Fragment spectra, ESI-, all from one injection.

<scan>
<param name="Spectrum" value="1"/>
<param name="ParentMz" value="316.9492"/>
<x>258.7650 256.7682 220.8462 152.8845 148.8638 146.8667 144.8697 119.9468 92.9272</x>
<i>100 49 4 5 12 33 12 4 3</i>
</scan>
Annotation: Likely inorganic or metal-containing ion. RT = 0.8 min Energy setting: 25.

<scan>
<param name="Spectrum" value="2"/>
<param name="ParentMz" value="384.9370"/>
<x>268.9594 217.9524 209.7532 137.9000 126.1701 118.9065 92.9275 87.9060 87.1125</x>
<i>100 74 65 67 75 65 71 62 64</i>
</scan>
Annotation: Likely inorganic or metal-containing ion. RT = 0.8 min Energy setting: 25.

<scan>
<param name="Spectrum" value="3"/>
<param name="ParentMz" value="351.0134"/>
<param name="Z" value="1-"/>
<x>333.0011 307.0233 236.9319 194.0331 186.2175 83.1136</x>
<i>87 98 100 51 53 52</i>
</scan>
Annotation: Composition C16H8NaO8-; not identified further. This ion alone may not settle the call. RT = 0.8 min Energy setting: 25.

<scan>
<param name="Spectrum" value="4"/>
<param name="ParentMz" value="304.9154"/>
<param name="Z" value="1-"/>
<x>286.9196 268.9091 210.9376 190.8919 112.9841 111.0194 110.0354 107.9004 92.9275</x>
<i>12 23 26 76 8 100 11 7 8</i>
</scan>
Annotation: Likely inorganic or metal-containing ion. RT = 0.8 min Energy setting: 25.

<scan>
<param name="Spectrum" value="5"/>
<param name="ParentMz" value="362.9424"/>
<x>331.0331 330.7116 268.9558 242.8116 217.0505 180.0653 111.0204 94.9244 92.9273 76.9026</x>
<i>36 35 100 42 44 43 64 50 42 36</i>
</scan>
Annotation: Likely inorganic or metal-containing ion. A better scan would help confirm this. RT = 0.8 min Energy setting: 25.

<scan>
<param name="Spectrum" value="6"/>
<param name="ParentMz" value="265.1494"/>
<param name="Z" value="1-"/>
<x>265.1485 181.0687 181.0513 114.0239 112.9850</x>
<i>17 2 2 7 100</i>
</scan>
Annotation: Likely inorganic or metal-containing ion. The spectrum may be mixed. RT = 1.0 min Energy setting: 25.

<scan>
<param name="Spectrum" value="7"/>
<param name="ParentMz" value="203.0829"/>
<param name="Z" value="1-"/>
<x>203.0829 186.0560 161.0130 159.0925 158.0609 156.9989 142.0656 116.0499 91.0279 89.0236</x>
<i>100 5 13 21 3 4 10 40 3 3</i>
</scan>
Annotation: Precursor loses NH3 to 186.0560, CO2 to 159.0925. No confident formula. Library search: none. RT = 1.0 min Energy setting: 25.

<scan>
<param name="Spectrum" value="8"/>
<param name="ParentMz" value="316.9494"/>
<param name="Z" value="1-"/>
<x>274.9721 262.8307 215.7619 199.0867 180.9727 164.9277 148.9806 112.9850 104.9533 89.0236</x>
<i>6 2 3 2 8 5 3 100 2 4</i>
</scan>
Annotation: Likely inorganic or metal-containing ion. RT = 1.0 min Energy setting: 25.

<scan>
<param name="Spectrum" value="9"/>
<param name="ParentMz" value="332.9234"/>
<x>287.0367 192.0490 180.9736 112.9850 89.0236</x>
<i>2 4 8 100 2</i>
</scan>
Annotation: Likely inorganic or metal-containing ion. RT = 1.0 min Energy setting: 25.

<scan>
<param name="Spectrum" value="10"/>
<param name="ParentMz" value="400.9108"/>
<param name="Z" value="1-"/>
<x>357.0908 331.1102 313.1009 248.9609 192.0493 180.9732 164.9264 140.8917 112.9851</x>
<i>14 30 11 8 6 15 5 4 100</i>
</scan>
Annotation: Likely inorganic or metal-containing ion. RT = 1.0 min Energy setting: 25.

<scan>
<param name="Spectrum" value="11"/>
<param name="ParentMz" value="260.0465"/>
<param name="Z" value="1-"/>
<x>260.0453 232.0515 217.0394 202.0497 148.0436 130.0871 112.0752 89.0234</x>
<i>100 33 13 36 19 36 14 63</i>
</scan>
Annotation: Precursor loses CO to 232.0515, HNCO to 217.0394. No confident formula. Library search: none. RT = 1.0 min Energy setting: 25.

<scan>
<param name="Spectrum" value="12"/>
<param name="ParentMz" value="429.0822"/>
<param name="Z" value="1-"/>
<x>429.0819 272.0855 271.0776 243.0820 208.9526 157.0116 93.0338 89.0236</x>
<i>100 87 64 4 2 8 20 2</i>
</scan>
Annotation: Tentatively O=C1C=CC(=C(c2ccc(O)cc2)c2ccccc2S(=O)(=O)Oc2ccccc2)C=C1 or a related isomer (C25H18O5S, [M-H]-). RT = 1.0 min Energy setting: 25.
Structure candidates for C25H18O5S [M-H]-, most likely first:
O=C1C=CC(=C(c2ccc(O)cc2)c2ccccc2S(=O)(=O)Oc2ccccc2)C=C1, p=42%
O=S1(=O)OC(c2ccc(O)cc2)(c2ccc(O)cc2)c2cccc(-c3ccccc3)c21 (in silico), p=3%
O=S(=O)(O)c1ccc2c(c1)C(c1ccc(O)cc1)(c1ccc(O)cc1)c1ccccc1-2 (in silico), p=3%
other, p=52%
Peak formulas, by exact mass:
243.0820 = C18H11O- loss of C7H6O4S
271.0776 = C19H11O2- loss of C6H6O3S
272.0855 = C19H12O2-•
429.0819 = precursor

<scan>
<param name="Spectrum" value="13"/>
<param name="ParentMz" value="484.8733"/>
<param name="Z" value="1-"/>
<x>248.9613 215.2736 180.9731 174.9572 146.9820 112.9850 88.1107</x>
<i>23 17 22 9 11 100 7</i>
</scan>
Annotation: Likely salt cluster ion: C7H7O14Na4K2-. RT = 1.0 min Energy setting: 25.

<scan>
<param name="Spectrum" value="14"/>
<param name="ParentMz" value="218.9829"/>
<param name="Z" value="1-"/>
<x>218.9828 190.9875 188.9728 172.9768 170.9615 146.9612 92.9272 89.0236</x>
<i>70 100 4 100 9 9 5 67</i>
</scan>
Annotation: Likely inorganic or metal-containing ion. RT = 1.0 min Energy setting: 25.

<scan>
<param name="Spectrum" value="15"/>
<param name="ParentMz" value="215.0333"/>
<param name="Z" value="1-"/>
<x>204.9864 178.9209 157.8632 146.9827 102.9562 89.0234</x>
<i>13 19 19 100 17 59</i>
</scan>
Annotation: Likely inorganic or metal-containing ion. RT = 1.0 min Energy setting: 25.

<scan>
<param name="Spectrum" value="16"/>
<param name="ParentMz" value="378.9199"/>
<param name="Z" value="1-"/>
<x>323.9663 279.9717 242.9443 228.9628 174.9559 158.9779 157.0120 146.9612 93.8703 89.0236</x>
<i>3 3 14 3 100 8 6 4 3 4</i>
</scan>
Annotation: Likely inorganic or metal-containing ion. RT = 1.0 min Energy setting: 25.

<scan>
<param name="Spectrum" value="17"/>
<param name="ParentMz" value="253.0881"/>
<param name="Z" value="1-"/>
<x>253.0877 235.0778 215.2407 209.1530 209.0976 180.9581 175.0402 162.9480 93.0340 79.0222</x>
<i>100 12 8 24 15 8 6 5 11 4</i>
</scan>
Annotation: Best ion formula, uncertain: C16H13O3-. RT = 1.0 min Energy setting: 25.

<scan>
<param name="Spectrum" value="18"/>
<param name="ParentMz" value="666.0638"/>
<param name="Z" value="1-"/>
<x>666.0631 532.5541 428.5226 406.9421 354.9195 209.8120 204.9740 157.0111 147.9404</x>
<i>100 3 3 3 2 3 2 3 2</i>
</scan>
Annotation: Likely inorganic or metal-containing ion. RT = 1.0 min Energy setting: 25.

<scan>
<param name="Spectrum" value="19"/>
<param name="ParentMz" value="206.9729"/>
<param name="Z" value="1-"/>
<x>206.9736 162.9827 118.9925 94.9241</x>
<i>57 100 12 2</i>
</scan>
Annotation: Best ion formula, uncertain: C4F5O4-. RT = 1.1 min Energy setting: 25.
Structure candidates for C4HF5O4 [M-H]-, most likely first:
2,2,3,3-tetrafluoro-4-fluorooxy-4-oxobutanoic acid, O=C(O)C(F)(F)C(F)(F)C(=O)OF, p=6%
O=C(O)OC(=O)C(F)(F)C(F)(F)F (in silico), p=5%
other, p=89%
Peak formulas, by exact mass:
118.9925 = C2F5- loss of C2O4
162.9827 = C3F5O2- loss of CO2
206.9736 = precursor

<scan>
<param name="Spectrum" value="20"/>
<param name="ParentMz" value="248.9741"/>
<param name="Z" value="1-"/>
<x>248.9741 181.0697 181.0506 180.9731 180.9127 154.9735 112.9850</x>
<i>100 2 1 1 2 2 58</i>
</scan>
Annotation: Likely inorganic or metal-containing ion. The spectrum may be mixed. RT = 1.1 min Energy setting: 25.

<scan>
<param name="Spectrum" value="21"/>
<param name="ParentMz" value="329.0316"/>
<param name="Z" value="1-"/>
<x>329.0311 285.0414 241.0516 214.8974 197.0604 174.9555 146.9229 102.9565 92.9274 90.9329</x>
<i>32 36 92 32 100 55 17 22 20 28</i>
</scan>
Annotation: Likely formula C16H10O8 ([M-H]-, ion C16H9O8-). RT = 1.1 min Energy setting: 25.

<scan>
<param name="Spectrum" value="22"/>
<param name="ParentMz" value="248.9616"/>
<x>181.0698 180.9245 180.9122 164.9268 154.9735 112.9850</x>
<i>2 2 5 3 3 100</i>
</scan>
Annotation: Likely inorganic or metal-containing ion. A better scan would help confirm this. RT = 1.1 min Energy setting: 25.

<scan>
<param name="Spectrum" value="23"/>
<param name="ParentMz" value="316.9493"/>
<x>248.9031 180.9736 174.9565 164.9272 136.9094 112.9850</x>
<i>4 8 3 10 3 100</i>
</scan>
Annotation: Likely inorganic or metal-containing ion. RT = 1.1 min Energy setting: 25.

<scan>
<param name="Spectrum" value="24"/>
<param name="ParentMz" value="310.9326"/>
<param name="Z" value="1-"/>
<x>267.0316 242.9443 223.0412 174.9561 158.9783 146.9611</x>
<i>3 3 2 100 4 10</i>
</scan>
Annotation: Likely inorganic or metal-containing ion. RT = 1.1 min Energy setting: 25.

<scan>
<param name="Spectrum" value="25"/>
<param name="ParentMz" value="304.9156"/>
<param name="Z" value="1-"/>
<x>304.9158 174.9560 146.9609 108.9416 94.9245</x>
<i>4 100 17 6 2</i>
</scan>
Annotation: Likely inorganic or metal-containing ion. RT = 1.1 min Energy setting: 25.

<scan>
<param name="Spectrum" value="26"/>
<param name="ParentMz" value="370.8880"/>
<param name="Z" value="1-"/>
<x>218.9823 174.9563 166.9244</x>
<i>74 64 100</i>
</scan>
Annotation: Likely inorganic or metal-containing ion. A better scan would help confirm this. The spectrum may be mixed. RT = 1.1 min Energy setting: 25.

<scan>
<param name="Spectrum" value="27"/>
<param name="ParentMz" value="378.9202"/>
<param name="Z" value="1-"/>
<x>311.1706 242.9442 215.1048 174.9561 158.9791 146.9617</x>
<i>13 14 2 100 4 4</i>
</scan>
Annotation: Likely inorganic or metal-containing ion. RT = 1.2 min Energy setting: 25.

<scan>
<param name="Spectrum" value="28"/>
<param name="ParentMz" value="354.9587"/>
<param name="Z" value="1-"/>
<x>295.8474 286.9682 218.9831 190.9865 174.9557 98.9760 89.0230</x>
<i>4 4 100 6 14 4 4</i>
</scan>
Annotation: Likely inorganic or metal-containing ion. RT = 1.2 min Energy setting: 25.

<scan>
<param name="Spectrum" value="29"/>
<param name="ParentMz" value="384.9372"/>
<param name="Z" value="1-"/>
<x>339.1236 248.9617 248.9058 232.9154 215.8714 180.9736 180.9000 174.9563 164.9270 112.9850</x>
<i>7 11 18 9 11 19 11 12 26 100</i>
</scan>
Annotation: Likely inorganic or metal-containing ion. RT = 1.2 min Energy setting: 25.

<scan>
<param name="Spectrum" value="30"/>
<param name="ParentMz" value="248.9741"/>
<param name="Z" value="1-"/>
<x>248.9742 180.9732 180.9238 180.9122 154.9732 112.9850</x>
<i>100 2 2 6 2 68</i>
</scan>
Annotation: Likely inorganic or metal-containing ion. A better scan would help confirm this. The spectrum may be mixed. RT = 1.2 min Energy setting: 25.

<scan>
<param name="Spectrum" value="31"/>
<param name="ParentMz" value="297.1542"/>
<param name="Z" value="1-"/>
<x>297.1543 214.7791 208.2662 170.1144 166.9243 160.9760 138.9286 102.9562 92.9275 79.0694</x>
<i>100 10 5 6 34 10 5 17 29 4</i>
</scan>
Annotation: Likely inorganic or metal-containing ion. RT = 1.2 min Energy setting: 25.

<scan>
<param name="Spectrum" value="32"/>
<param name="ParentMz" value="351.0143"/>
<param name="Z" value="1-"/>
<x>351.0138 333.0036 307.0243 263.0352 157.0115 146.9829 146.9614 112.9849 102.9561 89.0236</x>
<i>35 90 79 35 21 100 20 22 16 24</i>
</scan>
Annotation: Best ion formula, uncertain: C16H8NaO8-. This ion alone may not settle the call. RT = 1.2 min Energy setting: 25.

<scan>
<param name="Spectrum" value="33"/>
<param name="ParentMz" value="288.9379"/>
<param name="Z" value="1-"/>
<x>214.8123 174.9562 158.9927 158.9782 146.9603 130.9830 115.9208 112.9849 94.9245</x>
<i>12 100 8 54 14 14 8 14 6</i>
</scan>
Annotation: Likely inorganic or metal-containing ion. RT = 1.2 min Energy setting: 25.

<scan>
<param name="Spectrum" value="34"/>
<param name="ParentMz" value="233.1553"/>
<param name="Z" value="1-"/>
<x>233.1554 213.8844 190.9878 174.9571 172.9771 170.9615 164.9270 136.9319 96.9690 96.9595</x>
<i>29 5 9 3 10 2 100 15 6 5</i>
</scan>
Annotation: Likely inorganic or metal-containing ion. The spectrum may be mixed. RT = 1.2 min Energy setting: 25.

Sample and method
Organism: Homo sapiens
Mass spectrometer: ABI Sciex 6600 TripleTOF
Study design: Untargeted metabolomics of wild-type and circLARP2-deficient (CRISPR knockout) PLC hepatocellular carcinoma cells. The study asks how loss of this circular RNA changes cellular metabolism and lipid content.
Sample metadata: genotype: wild type; material: Cultured cells; strain: PLC/PRF/5 (PLC) hepatocellular carcinoma cell line; chromatography: HILIC; ACQUITY UPLC BEH Amide (100 x 2.1mm,1.7um)
Study: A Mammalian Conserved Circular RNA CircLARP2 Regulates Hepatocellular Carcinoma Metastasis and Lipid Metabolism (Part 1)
